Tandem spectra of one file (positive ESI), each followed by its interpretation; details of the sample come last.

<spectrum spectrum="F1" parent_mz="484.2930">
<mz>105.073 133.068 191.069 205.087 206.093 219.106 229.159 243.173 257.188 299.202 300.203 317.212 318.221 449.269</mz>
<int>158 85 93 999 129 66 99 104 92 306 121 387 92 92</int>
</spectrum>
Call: Ion formula probably C25H42NO8+. Estimated probability 0.51. RT = 1148 s.
Annotated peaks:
- m/z 191.069 C11H11O3+
- m/z 205.087 C12H13O3+
- m/z 229.159 C16H21O+
- m/z 243.173 C17H23O+
- m/z 257.188 C18H25O+
- m/z 317.212 C20H29O3+ loss of C5H13NO5
- m/z 318.221 C23H28N+ loss of C2H14O8

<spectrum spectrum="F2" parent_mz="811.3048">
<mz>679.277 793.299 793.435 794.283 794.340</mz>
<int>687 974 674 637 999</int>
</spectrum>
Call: Ion formula probably C35H48N8NaO11S+. Estimated probability 0.54. RT = 1169 s.
Annotated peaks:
- m/z 793.299 C35H46N8NaO10S+ loss of H2O
- m/z 794.283 C35H45N7NaO11S+ loss of NH3

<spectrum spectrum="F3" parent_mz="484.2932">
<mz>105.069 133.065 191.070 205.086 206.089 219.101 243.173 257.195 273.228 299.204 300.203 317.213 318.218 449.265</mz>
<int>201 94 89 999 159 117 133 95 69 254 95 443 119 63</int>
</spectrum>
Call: Ion formula probably C25H42NO8+. Estimated probability 0.51. RT = 1147 s.
Annotated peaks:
- m/z 105.069 C8H9+
- m/z 133.065 C9H9O+
- m/z 191.070 C11H11O3+
- m/z 205.086 C12H13O3+
- m/z 219.101 C13H15O3+
- m/z 243.173 C17H23O+

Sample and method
Sample origin: Eremophila decipiens
Mass spectrometer: micrOTOF-Q II
Preparation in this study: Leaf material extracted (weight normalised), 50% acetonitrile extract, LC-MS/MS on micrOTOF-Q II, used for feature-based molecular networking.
Sample: setting: eremean; material: leaf extract; phylogenetic clade: h14
Title: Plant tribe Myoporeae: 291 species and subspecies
